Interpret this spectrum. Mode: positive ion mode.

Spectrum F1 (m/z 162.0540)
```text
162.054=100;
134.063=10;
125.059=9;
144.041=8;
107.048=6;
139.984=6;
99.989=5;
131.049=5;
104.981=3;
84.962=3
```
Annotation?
Best ion formula, uncertain: C9H8NO2+. RT = 2.3 min

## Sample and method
Organism or sample type: Mus musculus
MS platform: maXis
Run details: strain: C57Bl/6; treatment: normal chow diet; method: reverse phase C18, ESI positive, maXis Impact HD; time: 2 months; material: feces; antibiotics: none; extract: ethanol-water (9:1)
Project: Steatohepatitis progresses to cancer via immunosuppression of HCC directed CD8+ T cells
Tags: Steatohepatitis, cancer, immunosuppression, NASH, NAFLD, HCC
